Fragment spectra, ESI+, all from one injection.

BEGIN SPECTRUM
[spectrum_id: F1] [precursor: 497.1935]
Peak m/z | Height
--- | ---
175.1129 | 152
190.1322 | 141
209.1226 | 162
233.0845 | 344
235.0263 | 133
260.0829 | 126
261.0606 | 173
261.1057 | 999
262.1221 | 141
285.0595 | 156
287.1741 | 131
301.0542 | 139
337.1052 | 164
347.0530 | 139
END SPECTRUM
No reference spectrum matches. No confident formula. It comes off at 266 s.

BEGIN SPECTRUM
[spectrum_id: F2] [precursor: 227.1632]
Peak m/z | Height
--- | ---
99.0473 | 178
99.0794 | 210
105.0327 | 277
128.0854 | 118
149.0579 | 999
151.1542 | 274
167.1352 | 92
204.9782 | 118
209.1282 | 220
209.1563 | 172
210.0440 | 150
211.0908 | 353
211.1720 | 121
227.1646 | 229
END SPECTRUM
Ion formula probably C13H23O3+. This scan alone may not settle the call. Some main peaks are unassigned, so the spectrum may be mixed. It comes off at 269 s.

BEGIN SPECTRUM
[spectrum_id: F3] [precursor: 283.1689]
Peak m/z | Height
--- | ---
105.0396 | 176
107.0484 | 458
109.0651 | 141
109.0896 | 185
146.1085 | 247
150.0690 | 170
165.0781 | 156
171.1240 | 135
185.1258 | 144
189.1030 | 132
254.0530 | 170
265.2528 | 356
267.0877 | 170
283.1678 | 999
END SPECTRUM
Ion formula C19H23O2+; adduct and structure open. This scan alone may not settle the call. It comes off at 261 s.

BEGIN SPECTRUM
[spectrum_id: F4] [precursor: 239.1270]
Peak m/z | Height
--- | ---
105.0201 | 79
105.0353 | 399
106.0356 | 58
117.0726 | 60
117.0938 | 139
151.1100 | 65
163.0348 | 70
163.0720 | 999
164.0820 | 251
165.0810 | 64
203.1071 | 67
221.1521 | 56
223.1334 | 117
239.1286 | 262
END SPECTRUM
Ion formula C13H19O4+; adduct and structure open. This scan alone may not settle the call. Some main peaks are unassigned, so the spectrum may be mixed. It comes off at 279 s.

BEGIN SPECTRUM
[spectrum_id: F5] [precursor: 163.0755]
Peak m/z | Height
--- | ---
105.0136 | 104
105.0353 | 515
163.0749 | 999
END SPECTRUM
Ion formula C10H11O2+; adduct and structure open. This scan alone may not settle the call. It comes off at 281 s.
Annotated peaks: 163.0749 C10H11O2+ precursor | 105.0353 C7H5O+
Chance of each structure: Allyl benzoate, C=CCOC(=O)c1ccccc1 as [M+H]+, p=0.25 | 3-hydroxypropyl benzoate, O=C(OCCCO)c1ccccc1 as [M+H-H2O]+, p=0.11 | Benzoylacetone, CC(=O)CC(=O)c1ccccc1 as [M+H]+, p=0.09 | other, p=0.55

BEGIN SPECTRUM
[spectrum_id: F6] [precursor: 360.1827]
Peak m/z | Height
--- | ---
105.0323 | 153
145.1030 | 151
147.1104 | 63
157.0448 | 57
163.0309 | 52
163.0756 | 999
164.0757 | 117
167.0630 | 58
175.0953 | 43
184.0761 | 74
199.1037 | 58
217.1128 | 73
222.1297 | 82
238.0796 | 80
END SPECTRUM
[M+NH4]+ of C20H22O5; a weak lead is Di(propylene glycol) dibenzoate, CC(COCC(C)OC(=O)c1ccccc1)OC(=O)c1ccccc1 or something close to it. This scan alone may not settle the call. It comes off at 260 s.
Annotated peaks: 222.1297 C16H16N+ | 184.0761 C12H10NO+ | 175.0953 C8H15O4+ | 163.0756 C10H11O2+ | 145.1030 C11H13+ | 105.0323 C7H5O+
Chance of each structure for C20H22O5 [M+NH4]+: Di(propylene glycol) dibenzoate, CC(COCC(C)OC(=O)c1ccccc1)OC(=O)c1ccccc1, p=0.26 | 2-(2-benzoyloxypropoxy)propyl benzoate, CC(COC(=O)c1ccccc1)OCC(C)OC(=O)c1ccccc1, p=0.09 | 2-(1-benzoyloxypropan-2-yloxy)propyl benzoate, CC(COC(=O)c1ccccc1)OC(C)COC(=O)c1ccccc1, p=0.08 | 3-(3-benzoyloxypropoxy)propyl benzoate, O=C(OCCCOCCCOC(=O)c1ccccc1)c1ccccc1, p=0.06 | other, p=0.51

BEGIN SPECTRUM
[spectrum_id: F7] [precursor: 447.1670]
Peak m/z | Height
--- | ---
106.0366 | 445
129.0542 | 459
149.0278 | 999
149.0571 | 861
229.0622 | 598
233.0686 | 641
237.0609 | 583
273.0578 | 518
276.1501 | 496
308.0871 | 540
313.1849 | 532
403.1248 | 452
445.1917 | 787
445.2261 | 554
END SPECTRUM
Ion formula probably C23H27O9+. This scan alone may not settle the call. Some main peaks are unassigned, so the spectrum may be mixed. It comes off at 277 s.

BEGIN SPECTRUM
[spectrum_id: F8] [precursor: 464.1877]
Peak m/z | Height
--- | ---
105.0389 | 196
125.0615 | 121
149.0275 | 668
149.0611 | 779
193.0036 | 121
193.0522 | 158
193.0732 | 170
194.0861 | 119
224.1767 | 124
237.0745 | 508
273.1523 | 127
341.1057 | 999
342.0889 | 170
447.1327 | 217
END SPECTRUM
Ion formula probably C23H30NO9+. This scan alone may not settle the call. It comes off at 275 s.
Annotated peaks: 237.0745 C12H13O5+ | 149.0611 C9H9O2+ | 125.0615 C7H9O2+

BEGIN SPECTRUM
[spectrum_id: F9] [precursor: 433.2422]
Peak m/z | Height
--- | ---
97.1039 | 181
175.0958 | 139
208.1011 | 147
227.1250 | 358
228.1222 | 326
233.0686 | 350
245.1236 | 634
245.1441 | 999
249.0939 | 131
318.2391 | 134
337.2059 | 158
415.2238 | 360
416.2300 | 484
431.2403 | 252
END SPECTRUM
Ion formula probably C21H37O9+. This scan alone may not settle the call. Some main peaks are unassigned, so the spectrum may be mixed. It comes off at 258 s.

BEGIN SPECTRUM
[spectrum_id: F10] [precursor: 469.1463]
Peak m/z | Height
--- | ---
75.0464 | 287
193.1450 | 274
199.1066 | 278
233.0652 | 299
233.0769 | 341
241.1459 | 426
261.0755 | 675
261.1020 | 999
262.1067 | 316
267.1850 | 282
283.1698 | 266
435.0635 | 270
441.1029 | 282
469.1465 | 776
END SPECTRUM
Ion formula probably C23H26NaO9+. This ion alone may not settle the call. Some main peaks are unassigned, so the spectrum may be mixed. It comes off at 279 s.

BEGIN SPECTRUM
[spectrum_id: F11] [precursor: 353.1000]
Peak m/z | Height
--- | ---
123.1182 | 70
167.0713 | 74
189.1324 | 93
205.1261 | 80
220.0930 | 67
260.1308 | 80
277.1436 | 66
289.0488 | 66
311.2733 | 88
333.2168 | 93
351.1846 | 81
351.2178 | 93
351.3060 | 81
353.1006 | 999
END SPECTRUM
Ion formula probably C18H18NaO6+. This ion alone may not settle the call. It comes off at 278 s.

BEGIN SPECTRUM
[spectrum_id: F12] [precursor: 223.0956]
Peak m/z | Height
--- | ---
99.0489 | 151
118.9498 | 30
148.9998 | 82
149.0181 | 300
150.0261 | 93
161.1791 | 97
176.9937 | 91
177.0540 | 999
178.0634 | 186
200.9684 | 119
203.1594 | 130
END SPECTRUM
Likely Diethyl phthalate, CCOC(=O)c1ccccc1C(=O)OCC (C12H14O4, [M+H]+). This scan alone may not settle the call. It comes off at 282 s.
Annotated peaks: 177.0540 C10H9O3+
Chance of each structure for C12H14O4 [M+H]+: Diethyl phthalate, CCOC(=O)c1ccccc1C(=O)OCC, p=0.89 | other, p=0.11

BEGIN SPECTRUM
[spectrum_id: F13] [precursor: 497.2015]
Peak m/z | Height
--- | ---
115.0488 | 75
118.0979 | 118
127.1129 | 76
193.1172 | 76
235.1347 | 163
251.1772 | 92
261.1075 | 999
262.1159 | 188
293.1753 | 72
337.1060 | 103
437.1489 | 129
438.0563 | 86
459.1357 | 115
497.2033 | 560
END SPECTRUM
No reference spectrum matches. No confident formula. By mass alone: 118.0979 C4H12N3O+, 115.0488 C4H7N2O2+. It comes off at 262 s.

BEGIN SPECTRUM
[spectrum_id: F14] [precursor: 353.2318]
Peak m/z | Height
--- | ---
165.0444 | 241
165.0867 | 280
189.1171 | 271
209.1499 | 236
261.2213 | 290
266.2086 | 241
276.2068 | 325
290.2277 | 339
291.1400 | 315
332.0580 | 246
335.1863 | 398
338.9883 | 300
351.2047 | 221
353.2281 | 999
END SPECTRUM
Ion formula probably C20H33O5+. This scan alone may not settle the call. It comes off at 276 s.

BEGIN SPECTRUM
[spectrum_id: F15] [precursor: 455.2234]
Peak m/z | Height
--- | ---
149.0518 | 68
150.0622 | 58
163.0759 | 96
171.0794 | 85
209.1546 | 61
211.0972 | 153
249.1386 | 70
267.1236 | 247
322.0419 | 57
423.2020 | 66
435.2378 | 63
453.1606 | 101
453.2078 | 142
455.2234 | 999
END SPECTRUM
Ion formula C21H36NaO9+; adduct and structure open. This ion alone may not settle the call. It comes off at 257 s.

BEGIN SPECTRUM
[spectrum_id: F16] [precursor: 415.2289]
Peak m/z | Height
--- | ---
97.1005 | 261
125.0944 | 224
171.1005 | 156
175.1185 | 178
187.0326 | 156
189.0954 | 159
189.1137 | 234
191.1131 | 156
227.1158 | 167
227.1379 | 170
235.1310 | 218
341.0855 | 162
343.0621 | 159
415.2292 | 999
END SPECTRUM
Ion formula probably C21H35O8+. This ion alone may not settle the call. Some main peaks are unassigned, so the spectrum may be mixed. It comes off at 257 s.

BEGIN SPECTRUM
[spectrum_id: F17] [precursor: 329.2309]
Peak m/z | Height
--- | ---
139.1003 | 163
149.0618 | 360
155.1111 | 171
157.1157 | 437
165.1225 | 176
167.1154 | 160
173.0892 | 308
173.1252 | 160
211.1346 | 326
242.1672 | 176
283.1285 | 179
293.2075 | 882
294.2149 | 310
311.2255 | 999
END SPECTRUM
Ion formula probably C18H33O5+. This scan alone may not settle the call. Some main peaks are unassigned, so the spectrum may be mixed. It comes off at 268 s.

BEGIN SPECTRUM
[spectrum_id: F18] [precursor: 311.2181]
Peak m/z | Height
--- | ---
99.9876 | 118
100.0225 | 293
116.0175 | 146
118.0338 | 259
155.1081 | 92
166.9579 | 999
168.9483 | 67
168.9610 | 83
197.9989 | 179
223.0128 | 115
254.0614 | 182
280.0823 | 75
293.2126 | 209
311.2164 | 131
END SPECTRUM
Ion formula probably C18H31O4+. This scan alone may not settle the call. Some main peaks are unassigned, so the spectrum may be mixed. It comes off at 268 s.

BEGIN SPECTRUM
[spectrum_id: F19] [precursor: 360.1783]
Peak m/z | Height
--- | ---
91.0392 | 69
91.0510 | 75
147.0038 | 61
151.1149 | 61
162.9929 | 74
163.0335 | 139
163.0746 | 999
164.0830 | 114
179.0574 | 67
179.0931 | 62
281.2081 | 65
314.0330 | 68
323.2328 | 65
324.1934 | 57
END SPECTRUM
Ion formula C20H26NO5+; adduct and structure open. This scan alone may not settle the call. It comes off at 295 s.
Annotated peaks: 179.0931 C7H15O5+ | 163.0746 C10H11O2+ | 91.0392 C3H7O3+

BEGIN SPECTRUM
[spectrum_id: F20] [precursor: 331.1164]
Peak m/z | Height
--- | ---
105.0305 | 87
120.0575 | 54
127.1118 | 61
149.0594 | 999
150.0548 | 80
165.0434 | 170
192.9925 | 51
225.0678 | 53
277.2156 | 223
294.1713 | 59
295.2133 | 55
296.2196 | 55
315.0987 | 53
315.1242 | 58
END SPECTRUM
Ion formula probably C18H19O6+. It comes off at 284 s.
Annotated peaks: 149.0594 C9H9O2+

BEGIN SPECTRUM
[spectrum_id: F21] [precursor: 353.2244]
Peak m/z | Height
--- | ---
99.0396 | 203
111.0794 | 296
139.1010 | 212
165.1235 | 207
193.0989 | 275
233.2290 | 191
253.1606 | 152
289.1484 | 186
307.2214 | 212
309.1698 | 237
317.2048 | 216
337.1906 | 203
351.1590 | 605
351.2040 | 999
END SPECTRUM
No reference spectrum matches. No confident formula. Mass differences fit 2 H2O to 317.2048, CH2O2 to 307.2214. It comes off at 270 s.

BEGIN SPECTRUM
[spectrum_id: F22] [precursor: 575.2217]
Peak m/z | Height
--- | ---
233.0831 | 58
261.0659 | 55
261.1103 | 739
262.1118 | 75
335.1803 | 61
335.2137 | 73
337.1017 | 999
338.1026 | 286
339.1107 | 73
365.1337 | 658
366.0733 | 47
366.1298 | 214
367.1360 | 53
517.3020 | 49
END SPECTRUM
Ion C31H36NaO9+, likely [M+Na]+ of C31H36O9; structure open. It comes off at 272 s.
Annotated peaks: 365.1337 C20H22NaO5+ | 339.1107 C16H19O8+ | 337.1017 C18H18NaO5+ | 233.0831 C13H13O4+

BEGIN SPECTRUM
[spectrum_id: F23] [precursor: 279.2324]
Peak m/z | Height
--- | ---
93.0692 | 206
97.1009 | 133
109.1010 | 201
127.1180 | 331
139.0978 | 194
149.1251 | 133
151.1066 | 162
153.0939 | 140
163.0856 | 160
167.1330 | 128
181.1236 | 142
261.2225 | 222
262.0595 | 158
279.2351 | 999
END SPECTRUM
Ion formula probably C18H31O2+. It comes off at 295 s.

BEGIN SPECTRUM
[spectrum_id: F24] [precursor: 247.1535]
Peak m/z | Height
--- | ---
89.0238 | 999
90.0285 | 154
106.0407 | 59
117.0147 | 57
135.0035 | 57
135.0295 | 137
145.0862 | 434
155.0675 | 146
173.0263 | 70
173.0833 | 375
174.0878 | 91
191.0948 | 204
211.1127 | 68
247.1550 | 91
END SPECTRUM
Ion C12H23O5+, likely [M+H]+ of C12H22O5; structure open. This scan alone may not settle the call. It comes off at 291 s.
Annotated peaks: 247.1550 C12H23O5+ precursor | 145.0862 C7H13O3+ | 135.0295 C4H7O5+ | 89.0238 C3H5O3+
Chance of each structure for C12H22O5 [M+H]+: dibutyl (s)-malate, CCCCOC(=O)CC(O)C(=O)OCCCC, p=0.17 | butyl 2-(2-butoxy-2-oxoethoxy)acetate, CCCCOC(=O)COCC(=O)OCCCC, p=0.05 | other, p=0.78

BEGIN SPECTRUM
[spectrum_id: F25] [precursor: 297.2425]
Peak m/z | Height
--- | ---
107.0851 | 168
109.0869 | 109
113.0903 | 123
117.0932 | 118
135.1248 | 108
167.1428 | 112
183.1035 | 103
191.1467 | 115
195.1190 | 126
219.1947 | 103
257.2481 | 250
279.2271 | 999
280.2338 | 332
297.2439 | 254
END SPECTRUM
Ion formula C18H33O3+; adduct and structure open. This scan alone may not settle the call. Some main peaks are unassigned, so the spectrum may be mixed. It comes off at 292 s.

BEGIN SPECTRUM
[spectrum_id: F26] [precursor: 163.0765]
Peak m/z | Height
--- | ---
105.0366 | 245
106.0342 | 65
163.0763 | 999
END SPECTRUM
Ion formula C10H11O2+; adduct and structure open. This scan alone may not settle the call. It comes off at 289 s.

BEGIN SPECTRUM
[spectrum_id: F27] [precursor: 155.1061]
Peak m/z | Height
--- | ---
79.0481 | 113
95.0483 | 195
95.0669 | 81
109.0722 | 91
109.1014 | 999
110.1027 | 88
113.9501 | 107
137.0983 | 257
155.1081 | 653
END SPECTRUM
Ion C9H15O2+, likely [M+H]+ of C9H14O2; structure open. This scan alone may not settle the call. It comes off at 259 s.
Annotated peaks: 155.1081 C9H15O2+ precursor | 109.1014 C8H13+ | 95.0483 C6H7O+
Chance of each structure for C9H14O2 [M+H]+: 4-methyl-2-propan-2-yl-2,3-dihydropyran-6-one, CC1=CC(=O)OC(C(C)C)C1, p=0.34 | 2-nonen-4-olide, CCCCCC1C=CC(=O)O1, p=0.14 | 2-butan-2-yl-2,3-dihydropyran-6-one, CCC(C)C1CC=CC(=O)O1, p=0.03 | 2-butyl-3-methyl-2H-furan-5-one, CCCCC1OC(=O)C=C1C, p=0.03 | 2-(3-methylcyclohexen-1-yl)acetic acid, CC1C=C(CC(=O)O)CCC1, p=0.03 | other, p=0.43

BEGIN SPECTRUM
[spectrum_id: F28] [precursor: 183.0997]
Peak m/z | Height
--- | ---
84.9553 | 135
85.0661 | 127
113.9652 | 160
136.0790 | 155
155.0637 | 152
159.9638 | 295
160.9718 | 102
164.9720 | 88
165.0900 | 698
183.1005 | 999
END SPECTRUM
Ion formula C10H15O3+; adduct and structure open. This scan alone may not settle the call. It comes off at 279 s.

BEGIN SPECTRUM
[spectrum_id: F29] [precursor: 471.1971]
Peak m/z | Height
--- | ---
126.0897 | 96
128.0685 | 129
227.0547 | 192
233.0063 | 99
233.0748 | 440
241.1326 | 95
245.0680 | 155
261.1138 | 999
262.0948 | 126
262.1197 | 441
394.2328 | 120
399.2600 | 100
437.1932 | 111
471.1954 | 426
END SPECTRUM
Ion C24H32NaO8+, likely [M+Na]+ of C24H32O8; structure open. This scan alone may not settle the call. It comes off at 260 s.
Annotated peaks: 471.1954 C24H32NaO8+ precursor | 261.1138 C15H17O4+ | 245.0680 C10H13O7+

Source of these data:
Organism: Homo sapiens
Mass spectrometer: maXis
Sample metadata: treatment: decomposition of donor body outdoors; extract: 80% methanol; clinical group: deceased; material: skin swab; method: reverse phase C18, positive ESI, maXis II
Dataset: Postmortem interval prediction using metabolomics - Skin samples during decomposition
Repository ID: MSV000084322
